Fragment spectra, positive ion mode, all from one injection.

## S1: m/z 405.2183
moz 335.1392; intensity 1.000; ion C18H24O4P+ (C5H10 lost) | moz 265.0613; intensity 0.907; ion C13H14O4P+ | moz 405.2172; intensity 0.329; ion C23H34O4P+ precursor | moz 336.1425; intensity 0.240 | moz 266.0646; intensity 0.148 | moz 71.0850; intensity 0.088; ion C5H11+
Assignment: C23H34O4P+; most likely C23H33O4P as [M+H]+. No structure assigned. Likely class: Organic phosphoric acids and derivatives. Elutes at 11.2 min.
Possible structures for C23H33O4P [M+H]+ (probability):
CCC(C)(C)c1ccc(OP(=O)(OC)Oc2ccc(C(C)(C)CC)cc2)cc1 (in silico), p=17%
not listed, p=83%

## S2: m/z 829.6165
moz 531.3625; intensity 1.000; ion C30H52NaO6+ | moz 829.6115; intensity 0.582; ion C48H86NaO9+ precursor | moz 657.5026; intensity 0.263; ion C39H70NaO6+ | moz 321.2391; intensity 0.228; ion C18H34NaO3+ | moz 337.2708; intensity 0.087; ion C21H37O3+ | moz 195.0979; intensity 0.083; ion C9H16NaO3+ | moz 262.2747; intensity 0.036 | moz 462.9120; intensity 0.036 | moz 467.2167; intensity 0.036 | moz 609.6514; intensity 0.035 | moz 162.0439; intensity 0.031 | moz 116.0248; intensity 0.031 | moz 148.0861; intensity 0.031 | moz 98.0174; intensity 0.030
Assignment: Tentative composition C48H86NaO9+. Elutes at 11.9 min.

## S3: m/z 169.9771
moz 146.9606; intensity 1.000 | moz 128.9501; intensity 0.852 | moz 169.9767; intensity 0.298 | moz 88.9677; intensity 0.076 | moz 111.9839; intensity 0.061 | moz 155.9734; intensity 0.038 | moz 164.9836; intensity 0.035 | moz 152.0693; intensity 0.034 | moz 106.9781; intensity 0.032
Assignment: Reads as inorganic or metal-containing ion. Elutes at 14.0 min.

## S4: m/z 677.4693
moz 537.3098; intensity 1.000; ion C33H46O4P+ | moz 467.2318; intensity 0.499; ion C28H36O4P+ | moz 397.1543; intensity 0.107; ion C23H26O4P+ | moz 677.4758; intensity 0.067 | moz 607.3900; intensity 0.063
Assignment: Tentative composition C43H66O4P+. Elutes at 13.0 min.
Possible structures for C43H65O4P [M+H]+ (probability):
CCC(C)(C)c1ccc(OP(=O)(Oc2ccc(C(C)(C)CC)cc2C(C)(C)CC)Oc2ccc(C(C)(C)CC)cc2C(C)(C)CC)cc1 (in silico), p=17%
not listed, p=83%

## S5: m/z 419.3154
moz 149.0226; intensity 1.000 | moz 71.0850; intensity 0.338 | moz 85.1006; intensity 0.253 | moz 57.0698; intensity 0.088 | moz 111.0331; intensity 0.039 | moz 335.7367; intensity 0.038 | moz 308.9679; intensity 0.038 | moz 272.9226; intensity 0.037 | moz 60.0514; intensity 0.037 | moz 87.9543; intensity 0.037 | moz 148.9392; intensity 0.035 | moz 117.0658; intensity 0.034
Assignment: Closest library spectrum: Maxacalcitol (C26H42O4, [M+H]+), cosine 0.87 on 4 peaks; too weak to name it. Formula candidates: C26H43O4+, score 0.75. Top candidate: [M+H]+ of C26H42O4. If C26H43O4+: assigned ions: 149.0226 C8H5O3+, 85.1006 C6H13+, 71.0850 C5H11+, 57.0698 C4H9+. Elutes at 11.6 min.

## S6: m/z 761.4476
moz 535.4302; intensity 1.000; ion C31H60NaO5+ | moz 536.4335; intensity 0.537 | moz 325.2331; intensity 0.490; ion C17H34NaO4+ | moz 326.2365; intensity 0.117 | moz 285.2406; intensity 0.080; ion C17H33O3+ | moz 230.9921; intensity 0.065 | moz 249.0026; intensity 0.062 | moz 307.2224; intensity 0.055; ion C17H32NaO3+ | moz 551.2474; intensity 0.040 | moz 341.0493; intensity 0.031
Assignment: A weak lead: SQDG 28:0, C37H70O12S, [M+Na]+. Elutes at 12.3 min.

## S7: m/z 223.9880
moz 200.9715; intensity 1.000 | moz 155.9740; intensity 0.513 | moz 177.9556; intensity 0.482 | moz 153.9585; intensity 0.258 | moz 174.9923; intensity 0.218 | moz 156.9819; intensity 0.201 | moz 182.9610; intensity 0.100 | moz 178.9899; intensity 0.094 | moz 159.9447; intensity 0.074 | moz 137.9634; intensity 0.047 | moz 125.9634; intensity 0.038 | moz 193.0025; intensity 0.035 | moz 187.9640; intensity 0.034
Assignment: Reads as inorganic or metal-containing ion. Elutes at 14.0 min.

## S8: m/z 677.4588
moz 677.4539; intensity 1.000; ion C37H66NaO9+ precursor | moz 421.2175; intensity 0.432; ion C21H34NaO7+ | moz 489.3527; intensity 0.420; ion C28H50NaO5+ | moz 505.3480; intensity 0.367; ion C28H50NaO6+ | moz 211.0928; intensity 0.171; ion C9H16NaO4+ | moz 195.0985; intensity 0.146; ion C9H16NaO3+ | moz 467.3702; intensity 0.107; ion C28H51O5+ | moz 227.1256; intensity 0.091; ion C12H19O4+ | moz 483.3664; intensity 0.046; ion C28H51O6+ | moz 249.1092; intensity 0.039; ion C12H18NaO4+ | moz 109.1002; intensity 0.032; ion C8H13+ | moz 189.1109; intensity 0.032; ion C9H17O4+ | moz 405.1881; intensity 0.027 | moz 90.0645; intensity 0.017 | moz 354.3188; intensity 0.016 | moz 488.1729; intensity 0.015 | moz 134.9997; intensity 0.015 | moz 173.1165; intensity 0.015
Assignment: Tentative composition C37H66NaO9+. Elutes at 11.4 min.

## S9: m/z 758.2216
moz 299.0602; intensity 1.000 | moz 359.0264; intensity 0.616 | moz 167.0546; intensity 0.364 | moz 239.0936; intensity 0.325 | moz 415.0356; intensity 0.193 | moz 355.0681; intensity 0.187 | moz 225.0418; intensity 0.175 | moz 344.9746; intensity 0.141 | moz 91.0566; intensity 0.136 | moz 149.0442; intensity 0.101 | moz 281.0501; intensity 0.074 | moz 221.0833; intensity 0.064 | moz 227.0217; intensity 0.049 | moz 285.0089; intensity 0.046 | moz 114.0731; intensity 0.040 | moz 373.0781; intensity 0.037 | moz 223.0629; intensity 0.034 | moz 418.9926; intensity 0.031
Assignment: Reads as siloxane background ion. Elutes at 11.9 min.

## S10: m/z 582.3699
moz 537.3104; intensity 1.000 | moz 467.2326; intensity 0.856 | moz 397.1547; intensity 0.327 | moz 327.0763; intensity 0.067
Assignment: Formula candidates: C35H53NO4P+, score 0.31. Precursor loses C2H7N to 537.3104. Elutes at 11.7 min.

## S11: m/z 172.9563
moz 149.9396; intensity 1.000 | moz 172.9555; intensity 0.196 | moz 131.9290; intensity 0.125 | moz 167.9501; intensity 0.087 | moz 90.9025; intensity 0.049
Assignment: Reads as inorganic or metal-containing ion. Elutes at 14.0 min.

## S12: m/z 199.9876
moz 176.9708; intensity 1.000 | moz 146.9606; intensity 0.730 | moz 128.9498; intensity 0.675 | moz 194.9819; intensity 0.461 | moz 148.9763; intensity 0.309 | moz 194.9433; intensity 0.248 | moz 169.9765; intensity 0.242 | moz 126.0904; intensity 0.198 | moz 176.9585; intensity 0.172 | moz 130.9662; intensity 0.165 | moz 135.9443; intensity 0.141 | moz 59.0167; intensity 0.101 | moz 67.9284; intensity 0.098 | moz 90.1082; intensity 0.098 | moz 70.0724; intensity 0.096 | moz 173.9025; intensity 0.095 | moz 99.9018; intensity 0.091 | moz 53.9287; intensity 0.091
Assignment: Reads as inorganic or metal-containing ion. Elutes at 14.1 min.

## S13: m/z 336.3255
moz 319.2982; intensity 1.000; ion C22H39O+ (NH3 lost) | moz 336.3247; intensity 0.840; ion C22H42NO+ precursor | moz 301.2878; intensity 0.666; ion C22H37+ (H2O + NH3 lost) | moz 95.0849; intensity 0.285; ion C7H11+ | moz 109.1006; intensity 0.263; ion C8H13+ | moz 320.3015; intensity 0.220 | moz 97.1006; intensity 0.217; ion C7H13+ | moz 123.1162; intensity 0.201; ion C9H15+ | moz 81.0693; intensity 0.196; ion C6H9+ | moz 83.0850; intensity 0.185; ion C6H11+ | moz 135.1162; intensity 0.162; ion C10H15+ | moz 302.2910; intensity 0.143 | moz 121.1006; intensity 0.139; ion C9H13+ | moz 128.1064; intensity 0.135; ion C7H14NO+ | moz 149.1319; intensity 0.135; ion C11H17+ | moz 111.1162; intensity 0.132; ion C8H15+ | moz 114.0907; intensity 0.130; ion C6H12NO+ | moz 137.1318; intensity 0.114; ion C10H17+
Assignment: A weak lead: FA 22:2 amide, C22H41NO, [M+H]+. Elutes at 11.4 min.

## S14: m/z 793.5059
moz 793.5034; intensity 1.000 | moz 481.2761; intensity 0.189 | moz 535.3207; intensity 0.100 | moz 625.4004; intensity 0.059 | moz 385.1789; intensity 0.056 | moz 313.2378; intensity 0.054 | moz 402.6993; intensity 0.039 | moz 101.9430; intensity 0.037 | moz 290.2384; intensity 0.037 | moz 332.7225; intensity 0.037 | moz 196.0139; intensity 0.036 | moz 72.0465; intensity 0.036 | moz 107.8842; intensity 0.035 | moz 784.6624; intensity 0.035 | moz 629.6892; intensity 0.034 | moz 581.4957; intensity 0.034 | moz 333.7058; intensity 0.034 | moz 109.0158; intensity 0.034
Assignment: Tentative composition C42H74NaO12+. A better scan would help confirm this. Elutes at 11.4 min.

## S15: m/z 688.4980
moz 89.0591; intensity 1.000 | moz 133.0853; intensity 0.878 | moz 227.1270; intensity 0.347; ion C12H19O4+ | moz 177.1114; intensity 0.205 | moz 189.1117; intensity 0.174; ion C9H17O4+ | moz 71.0849; intensity 0.166; ion C5H11+ | moz 85.1005; intensity 0.151; ion C6H13+ | moz 397.2194; intensity 0.111 | moz 483.3626; intensity 0.098 | moz 87.0436; intensity 0.086; ion C4H7O2+ | moz 97.1007; intensity 0.071; ion C7H13+ | moz 57.0698; intensity 0.070; ion C4H9+ | moz 131.0696; intensity 0.058; ion C6H11O3+ | moz 107.0699; intensity 0.057; ion C4H11O3+ | moz 415.2246; intensity 0.054 | moz 171.1024; intensity 0.052 | moz 117.0906; intensity 0.051; ion C6H13O2+ | moz 125.0955; intensity 0.049; ion C8H13O+
Assignment: Tentative composition C37H70NO10+. Elutes at 11.1 min.

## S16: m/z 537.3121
moz 467.2326; intensity 1.000; ion C28H36O4P+ (C5H10 lost) | moz 397.1547; intensity 0.767; ion C23H26O4P+ | moz 468.2359; intensity 0.639 | moz 537.3104; intensity 0.441; ion C33H46O4P+ precursor | moz 398.1580; intensity 0.383 | moz 327.0767; intensity 0.339; ion C18H16O4P+ | moz 328.0801; intensity 0.121 | moz 469.2391; intensity 0.094 | moz 71.0850; intensity 0.091; ion C5H11+ | moz 399.1608; intensity 0.050
Assignment: Tentatively tris[4-(2-methylbutan-2-yl)phenyl] phosphate, CCC(C)(C)c1ccc(OP(=O)(Oc2ccc(C(C)(C)CC)cc2)Oc2ccc(C(C)(C)CC)cc2)cc1 or a related isomer (C33H45O4P, [M+H]+). Elutes at 11.7 min.
Possible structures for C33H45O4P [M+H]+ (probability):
tris[4-(2-methylbutan-2-yl)phenyl] phosphate, CCC(C)(C)c1ccc(OP(=O)(Oc2ccc(C(C)(C)CC)cc2)Oc2ccc(C(C)(C)CC)cc2)cc1, p=42%
tris[2-(2-methylbutan-2-yl)phenyl] phosphate, CCC(C)(C)c1ccccc1OP(=O)(Oc1ccccc1C(C)(C)CC)Oc1ccccc1C(C)(C)CC, p=10%
not listed, p=48%

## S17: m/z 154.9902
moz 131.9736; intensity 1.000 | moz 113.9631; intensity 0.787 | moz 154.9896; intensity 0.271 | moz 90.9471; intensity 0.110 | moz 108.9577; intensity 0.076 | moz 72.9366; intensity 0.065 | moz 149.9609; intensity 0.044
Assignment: Reads as inorganic or metal-containing ion. Elutes at 14.0 min.

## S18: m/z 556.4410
moz 89.0591; intensity 1.000; ion C4H9O2+ | moz 133.0852; intensity 0.963; ion C6H13O3+ | moz 177.1113; intensity 0.276; ion C8H17O4+ | moz 85.1006; intensity 0.165; ion C6H13+ | moz 71.0850; intensity 0.150; ion C5H11+ | moz 57.0694; intensity 0.090; ion C4H9+ | moz 107.0695; intensity 0.063; ion C4H11O3+ | moz 73.0644; intensity 0.053; ion C4H9O+ | moz 87.0436; intensity 0.052; ion C4H7O2+ | moz 117.0900; intensity 0.048; ion C6H13O2+ | moz 257.2458; intensity 0.041; ion C16H33O2+ | moz 169.1943; intensity 0.036 | moz 371.2262; intensity 0.036 | moz 111.1161; intensity 0.035 | moz 97.1006; intensity 0.034
Assignment: Tentatively Octaethylene glycol monododecyl ether, CCCCCCCCCCCCOCCOCCOCCOCCOCCOCCOCCOCCO or a related isomer (C28H58O9, [M+NH4]+). Elutes at 11.0 min.
Possible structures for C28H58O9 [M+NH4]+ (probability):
Octaethylene glycol monododecyl ether, CCCCCCCCCCCCOCCOCCOCCOCCOCCOCCOCCOCCO, p=57%
not listed, p=43%

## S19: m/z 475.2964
moz 335.1393; intensity 1.000; ion C18H24O4P+ | moz 405.2173; intensity 0.947; ion C23H34O4P+ (C5H10 lost) | moz 265.0614; intensity 0.308; ion C13H14O4P+ | moz 406.2206; intensity 0.209 | moz 336.1427; intensity 0.170 | moz 71.0851; intensity 0.049; ion C5H11+ | moz 266.0647; intensity 0.031
Assignment: Tentative composition C28H44O4P+. Likely class: Organic phosphoric acids and derivatives. Elutes at 11.3 min.

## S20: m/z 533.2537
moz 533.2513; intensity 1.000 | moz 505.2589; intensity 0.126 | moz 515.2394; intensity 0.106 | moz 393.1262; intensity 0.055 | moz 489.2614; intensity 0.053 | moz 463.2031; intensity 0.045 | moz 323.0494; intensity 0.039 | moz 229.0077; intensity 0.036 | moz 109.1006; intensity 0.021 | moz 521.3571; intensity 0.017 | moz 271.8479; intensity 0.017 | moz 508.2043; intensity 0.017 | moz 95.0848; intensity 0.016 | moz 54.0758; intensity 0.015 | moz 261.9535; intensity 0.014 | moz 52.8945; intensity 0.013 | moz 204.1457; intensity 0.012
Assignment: Tentative composition C33H33N4O3+. Elutes at 11.2 min.

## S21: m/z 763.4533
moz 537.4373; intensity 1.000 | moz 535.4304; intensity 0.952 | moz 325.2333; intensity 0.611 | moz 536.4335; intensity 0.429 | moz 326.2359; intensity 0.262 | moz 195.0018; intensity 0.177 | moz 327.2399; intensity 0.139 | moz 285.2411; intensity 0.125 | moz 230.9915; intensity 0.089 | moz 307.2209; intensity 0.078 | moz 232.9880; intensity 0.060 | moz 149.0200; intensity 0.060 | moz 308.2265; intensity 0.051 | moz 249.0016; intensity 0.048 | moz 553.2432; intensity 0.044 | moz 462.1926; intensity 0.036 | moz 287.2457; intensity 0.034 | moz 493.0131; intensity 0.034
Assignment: Tentative composition C37H70NaO12S+. What was isolated is the M+2 isotope of that ion. Elutes at 12.2 min.

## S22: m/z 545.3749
moz 405.2167; intensity 1.000; ion C23H34O4P+ | moz 335.1391; intensity 0.419; ion C18H24O4P+ | moz 475.2922; intensity 0.100 | moz 265.0620; intensity 0.071
Assignment: C33H54O4P+; most likely C33H53O4P as [M+H]+. No structure assigned. Elutes at 12.3 min.
Possible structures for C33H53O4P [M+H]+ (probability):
CCC(C)(C)c1ccc(OP(=O)(OC)Oc2ccc(C(C)(C)CC)cc2C(C)(C)CC)c(C(C)(C)CC)c1 (in silico), p=17%
not listed, p=83%

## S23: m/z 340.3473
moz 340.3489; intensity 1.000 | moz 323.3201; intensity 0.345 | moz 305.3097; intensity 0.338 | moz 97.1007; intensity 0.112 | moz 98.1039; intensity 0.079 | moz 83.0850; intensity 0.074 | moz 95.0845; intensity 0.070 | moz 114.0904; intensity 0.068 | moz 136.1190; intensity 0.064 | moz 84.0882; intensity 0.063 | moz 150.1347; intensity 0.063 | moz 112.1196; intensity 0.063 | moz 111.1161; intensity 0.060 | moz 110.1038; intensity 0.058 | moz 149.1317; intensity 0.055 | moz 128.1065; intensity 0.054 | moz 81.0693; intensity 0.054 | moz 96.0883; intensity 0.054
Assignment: Precursor loses NH3 to 323.3201, H2O + NH3 to 305.3097. By mass alone: 128.1065 C7H14NO+, 114.0904 C6H12NO+, 111.1161 C8H15+, 97.1007 C7H13+, 83.0850 C6H11+, 81.0693 C6H9+. Elutes at 11.5 min.

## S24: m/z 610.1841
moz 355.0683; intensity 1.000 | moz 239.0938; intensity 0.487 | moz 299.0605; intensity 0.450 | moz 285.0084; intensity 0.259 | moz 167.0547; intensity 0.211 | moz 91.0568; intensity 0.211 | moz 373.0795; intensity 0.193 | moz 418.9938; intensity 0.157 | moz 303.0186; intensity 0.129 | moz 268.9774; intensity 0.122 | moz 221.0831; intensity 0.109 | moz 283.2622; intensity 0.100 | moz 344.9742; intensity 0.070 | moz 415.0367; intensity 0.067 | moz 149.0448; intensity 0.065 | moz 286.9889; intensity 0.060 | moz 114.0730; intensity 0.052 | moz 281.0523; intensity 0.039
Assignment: Reads as siloxane background ion. Elutes at 13.7 min.

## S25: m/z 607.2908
moz 607.2885; intensity 1.000; ion C36H39N4O5+ precursor | moz 547.2674; intensity 0.615; ion C34H35N4O3+ (C2H4O2 lost) | moz 495.2634; intensity 0.411; ion C35H33N3+• | moz 537.3099; intensity 0.199 | moz 467.2324; intensity 0.162; ion C33H29N3+• | moz 439.2015; intensity 0.110; ion C31H25N3+• | moz 397.1569; intensity 0.071; ion C30H21O+ | moz 129.0535; intensity 0.048; ion C6H9O3+ | moz 551.3204; intensity 0.042 | moz 575.2523; intensity 0.029 | moz 579.2847; intensity 0.026
Assignment: Tentative composition C36H39N4O5+. Elutes at 11.2 min.

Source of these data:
Source given for the study: environmental samples
Acquired on: LTQ Orbitrap Elite
Latitude and longitude as deposited: 32.58 N, 117.13 W
Extract: PPL solid-phase extraction
Setting: surf zone
Site: Imperial Beach
Method: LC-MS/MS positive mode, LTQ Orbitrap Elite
Material: seawater or river water
Title: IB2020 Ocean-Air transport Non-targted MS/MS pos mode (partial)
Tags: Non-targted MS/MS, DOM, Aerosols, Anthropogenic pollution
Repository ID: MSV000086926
